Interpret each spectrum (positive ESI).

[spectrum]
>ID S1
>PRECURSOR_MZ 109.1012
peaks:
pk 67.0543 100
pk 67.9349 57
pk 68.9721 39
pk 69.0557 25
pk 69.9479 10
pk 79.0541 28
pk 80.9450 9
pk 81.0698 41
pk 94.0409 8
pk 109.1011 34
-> Ion formula probably C8H13+. This spectrum alone may not be enough to confirm it. Confidence 0.84.

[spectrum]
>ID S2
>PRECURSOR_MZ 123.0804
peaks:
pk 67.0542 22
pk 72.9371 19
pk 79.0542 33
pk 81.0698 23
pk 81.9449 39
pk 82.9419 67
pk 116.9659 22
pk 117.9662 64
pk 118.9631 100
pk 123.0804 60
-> Fragments: 81.0698 C6H9+, 79.0542 C6H7+. Ion formula probably C8H11O+. Some main peaks are unassigned, so the spectrum may be mixed.

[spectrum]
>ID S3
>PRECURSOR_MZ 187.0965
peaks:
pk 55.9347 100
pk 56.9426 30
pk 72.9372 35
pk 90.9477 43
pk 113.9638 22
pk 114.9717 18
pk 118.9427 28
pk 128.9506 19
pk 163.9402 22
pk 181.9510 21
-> Ion formula probably C9H15O4+. Some main peaks are unassigned, so the spectrum may be mixed.

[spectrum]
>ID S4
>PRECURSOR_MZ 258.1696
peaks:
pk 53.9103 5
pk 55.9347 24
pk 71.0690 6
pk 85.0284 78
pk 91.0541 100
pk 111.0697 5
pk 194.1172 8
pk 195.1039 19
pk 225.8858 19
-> Candidate ion formulas, none certain: C13H24NO4+ 0.45. Fragments with one fitting formula: 85.0284 C4H5O2+.

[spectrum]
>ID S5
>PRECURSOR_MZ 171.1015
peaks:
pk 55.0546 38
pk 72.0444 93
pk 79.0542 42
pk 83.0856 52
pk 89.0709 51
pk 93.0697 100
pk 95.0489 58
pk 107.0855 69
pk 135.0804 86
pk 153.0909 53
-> Assigned ions: 135.0804 C9H11O+, 93.0697 C7H9+. C9H15O3+; most likely C9H14O3 as [M+H]+. No structure assigned. Confidence 0.90.
Candidates for C9H14O3 [M+H]+, with the chance of each: 5-(4-oxopentyl)oxolan-2-one, CC(=O)CCCC1CCC(=O)O1 0.18; 6-(3-oxobutyl)oxan-2-one, CC(=O)CCC1CCCC(=O)O1 0.04; none of these 0.78

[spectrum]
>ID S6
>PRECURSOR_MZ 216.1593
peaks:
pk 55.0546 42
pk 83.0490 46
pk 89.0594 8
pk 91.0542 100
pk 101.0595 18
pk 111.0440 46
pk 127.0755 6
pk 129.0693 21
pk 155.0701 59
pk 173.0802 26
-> Assigned ions: 111.0440 C6H7O2+, 91.0542 C7H7+, 83.0490 C5H7O+, 55.0546 C4H7+. Ion formula probably C11H22NO3+. Confidence 0.59.

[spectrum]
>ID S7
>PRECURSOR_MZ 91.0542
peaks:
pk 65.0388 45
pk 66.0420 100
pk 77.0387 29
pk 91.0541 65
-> Fragments: 77.0387 C6H5+, 65.0388 C5H5+. The ion is C7H7+.

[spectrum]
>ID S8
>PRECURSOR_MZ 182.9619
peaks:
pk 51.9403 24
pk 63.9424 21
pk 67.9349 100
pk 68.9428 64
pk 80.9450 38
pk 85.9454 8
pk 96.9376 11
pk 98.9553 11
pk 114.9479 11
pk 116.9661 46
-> Reads as inorganic or metal-containing ion. Confidence 0.65.

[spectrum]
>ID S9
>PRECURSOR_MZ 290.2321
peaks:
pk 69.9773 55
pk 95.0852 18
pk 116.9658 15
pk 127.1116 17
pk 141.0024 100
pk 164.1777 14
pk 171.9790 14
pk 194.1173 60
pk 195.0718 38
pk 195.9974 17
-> Fragments with one fitting formula: 127.1116 C8H15O+.

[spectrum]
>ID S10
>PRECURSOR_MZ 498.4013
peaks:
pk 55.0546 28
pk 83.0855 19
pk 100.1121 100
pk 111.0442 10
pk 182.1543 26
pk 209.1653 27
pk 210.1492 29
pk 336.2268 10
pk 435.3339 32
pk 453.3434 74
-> Precursor loses C2H7N to 453.3434. Fragments with one fitting formula: 111.0442 C6H7O2+, 100.1121 C6H14N+, 83.0855 C6H11+, 55.0546 C4H7+.

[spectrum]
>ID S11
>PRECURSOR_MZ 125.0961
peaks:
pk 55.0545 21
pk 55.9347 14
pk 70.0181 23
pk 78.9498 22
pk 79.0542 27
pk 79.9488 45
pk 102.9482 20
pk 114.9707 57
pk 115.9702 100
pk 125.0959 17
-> The ion is C8H13O+. Some main peaks are unassigned, so the spectrum may be mixed.

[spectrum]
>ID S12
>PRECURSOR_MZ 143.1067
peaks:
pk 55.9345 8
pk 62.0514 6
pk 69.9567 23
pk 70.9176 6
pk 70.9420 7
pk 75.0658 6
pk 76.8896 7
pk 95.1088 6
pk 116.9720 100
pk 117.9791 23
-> C8H15O2+; most likely C8H14O2 as [M+H]+. No structure assigned. Some main peaks are unassigned, so the spectrum may be mixed.

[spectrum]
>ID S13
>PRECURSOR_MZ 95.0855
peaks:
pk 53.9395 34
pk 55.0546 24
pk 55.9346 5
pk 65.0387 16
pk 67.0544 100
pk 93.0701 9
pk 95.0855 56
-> Ion formula probably C7H11+. This spectrum alone may not be enough to confirm it. Confidence 0.84.
Candidates for C7H12O [M+H-H2O]+, with the chance of each: 2E,4Z-Heptadien-1-ol, CCC=CC=CCO 0.10; none of these 0.90

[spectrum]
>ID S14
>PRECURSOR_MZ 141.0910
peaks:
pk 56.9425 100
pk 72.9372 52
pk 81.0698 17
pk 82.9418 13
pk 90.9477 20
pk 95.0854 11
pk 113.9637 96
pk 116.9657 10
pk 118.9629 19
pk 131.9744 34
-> Fragment formulas: 95.0854 C7H11+, 81.0698 C6H9+. C8H13O2+; most likely C8H12O2 as [M+H]+. No structure assigned. Some main peaks are unassigned, so the spectrum may be mixed.

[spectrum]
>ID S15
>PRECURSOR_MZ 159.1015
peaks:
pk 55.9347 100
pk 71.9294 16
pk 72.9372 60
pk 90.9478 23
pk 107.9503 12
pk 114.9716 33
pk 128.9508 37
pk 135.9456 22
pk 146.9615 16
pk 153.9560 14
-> Reads as inorganic or metal-containing ion. Confidence 0.80.

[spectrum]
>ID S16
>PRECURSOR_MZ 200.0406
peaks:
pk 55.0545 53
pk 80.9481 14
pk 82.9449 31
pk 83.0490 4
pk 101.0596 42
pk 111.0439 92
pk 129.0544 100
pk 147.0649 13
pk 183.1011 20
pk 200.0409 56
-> Unknown.

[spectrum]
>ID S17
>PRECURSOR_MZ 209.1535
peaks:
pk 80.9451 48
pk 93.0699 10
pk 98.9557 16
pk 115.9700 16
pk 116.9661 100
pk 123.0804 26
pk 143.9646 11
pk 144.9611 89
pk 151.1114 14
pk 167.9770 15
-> Peaks explained: 151.1114 C10H15O+, 123.0804 C8H11O+. The ion is C13H21O2+. Some main peaks are unassigned, so the spectrum may be mixed.

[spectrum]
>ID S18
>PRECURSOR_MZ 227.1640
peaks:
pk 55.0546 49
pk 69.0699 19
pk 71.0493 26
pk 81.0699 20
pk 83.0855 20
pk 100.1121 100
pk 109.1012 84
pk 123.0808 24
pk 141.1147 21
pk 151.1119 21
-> Fragments: 151.1119 C10H15O+, 123.0808 C8H11O+, 109.1012 C8H13+, 83.0855 C6H11+, 71.0493 C4H7O+, 55.0546 C4H7+. C13H23O3+; most likely C13H22O3 as [M+H]+. No structure assigned. Confidence 0.94.

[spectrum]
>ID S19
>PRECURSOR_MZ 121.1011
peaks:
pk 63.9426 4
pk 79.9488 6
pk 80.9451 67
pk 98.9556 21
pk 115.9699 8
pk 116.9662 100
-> Ion formula probably C9H13+. This spectrum alone may not be enough to confirm it. Some main peaks are unassigned, so the spectrum may be mixed.

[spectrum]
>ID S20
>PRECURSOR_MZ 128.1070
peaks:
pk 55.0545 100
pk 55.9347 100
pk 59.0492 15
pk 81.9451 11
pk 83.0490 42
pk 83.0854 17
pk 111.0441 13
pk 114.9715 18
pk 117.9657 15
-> Assigned ions: 83.0854 C6H11+, 83.0490 C5H7O+, 59.0492 C3H7O+, 55.0545 C4H7+. The ion is C7H14NO+. Confidence 0.98.

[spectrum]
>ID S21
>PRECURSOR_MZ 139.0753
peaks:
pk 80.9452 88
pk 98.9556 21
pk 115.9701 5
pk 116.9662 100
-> C8H11O2+; most likely C8H10O2 as [M+H]+. No structure assigned. Some main peaks are unassigned, so the spectrum may be mixed.

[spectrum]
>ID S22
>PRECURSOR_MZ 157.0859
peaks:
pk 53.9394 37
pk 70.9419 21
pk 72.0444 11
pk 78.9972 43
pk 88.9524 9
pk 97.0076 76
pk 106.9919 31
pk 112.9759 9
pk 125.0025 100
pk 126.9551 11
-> Ion formula probably C8H13O3+. Some main peaks are unassigned, so the spectrum may be mixed.

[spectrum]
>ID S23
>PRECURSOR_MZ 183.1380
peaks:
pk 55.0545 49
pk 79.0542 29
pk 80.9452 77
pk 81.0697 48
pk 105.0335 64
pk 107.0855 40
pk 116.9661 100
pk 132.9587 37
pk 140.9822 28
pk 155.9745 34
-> Fragment formulas: 107.0855 C8H11+, 81.0697 C6H9+, 79.0542 C6H7+, 55.0545 C4H7+. C11H19O2+; most likely C11H18O2 as [M+H]+. No structure assigned. Some main peaks are unassigned, so the spectrum may be mixed.

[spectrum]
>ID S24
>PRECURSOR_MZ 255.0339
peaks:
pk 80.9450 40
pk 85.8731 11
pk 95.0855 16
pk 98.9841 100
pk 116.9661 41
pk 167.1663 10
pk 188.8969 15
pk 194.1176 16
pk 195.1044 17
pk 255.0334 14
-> Reads as inorganic or metal-containing ion. Confidence 0.65.

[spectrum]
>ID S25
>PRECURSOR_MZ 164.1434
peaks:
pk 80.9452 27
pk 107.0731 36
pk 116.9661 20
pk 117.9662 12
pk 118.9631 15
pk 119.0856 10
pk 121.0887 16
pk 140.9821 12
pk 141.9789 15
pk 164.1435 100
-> C11H18N+; most likely C11H17N as [M+H]+. No structure assigned.

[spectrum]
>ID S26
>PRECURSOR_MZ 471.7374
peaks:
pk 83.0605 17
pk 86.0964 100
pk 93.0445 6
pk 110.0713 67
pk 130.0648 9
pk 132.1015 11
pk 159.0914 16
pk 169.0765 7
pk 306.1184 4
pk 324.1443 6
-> Fragments with one fitting formula: 159.0914 C10H11N2+, 130.0648 C9H8N+, 110.0713 C5H8N3+, 86.0964 C5H12N+, 83.0605 C4H7N2+.

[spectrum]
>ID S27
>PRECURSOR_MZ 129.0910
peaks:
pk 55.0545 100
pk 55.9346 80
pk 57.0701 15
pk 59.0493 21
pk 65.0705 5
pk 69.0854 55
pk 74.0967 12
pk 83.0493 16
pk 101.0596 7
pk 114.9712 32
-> Assigned ions: 83.0493 C5H7O+, 59.0493 C3H7O+, 55.0545 C4H7+. C7H13O2+; most likely C7H12O2 as [M+H]+. No structure assigned. Some main peaks are unassigned, so the spectrum may be mixed.

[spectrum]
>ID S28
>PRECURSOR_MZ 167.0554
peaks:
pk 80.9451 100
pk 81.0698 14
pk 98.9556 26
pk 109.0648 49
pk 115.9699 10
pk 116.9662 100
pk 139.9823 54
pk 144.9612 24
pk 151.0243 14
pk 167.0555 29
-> Unknown.

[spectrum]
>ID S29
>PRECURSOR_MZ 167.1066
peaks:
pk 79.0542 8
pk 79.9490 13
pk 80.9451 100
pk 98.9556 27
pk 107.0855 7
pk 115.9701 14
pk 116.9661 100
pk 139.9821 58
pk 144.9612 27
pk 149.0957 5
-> Fragments: 149.0957 C10H13O+, 107.0855 C8H11+, 79.0542 C6H7+. Ion formula probably C10H15O2+. Some main peaks are unassigned, so the spectrum may be mixed.

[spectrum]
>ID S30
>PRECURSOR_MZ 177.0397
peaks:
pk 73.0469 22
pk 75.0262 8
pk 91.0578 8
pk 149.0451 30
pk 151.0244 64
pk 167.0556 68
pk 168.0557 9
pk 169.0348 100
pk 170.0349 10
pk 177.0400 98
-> Reads as siloxane background ion. Confidence 0.95.
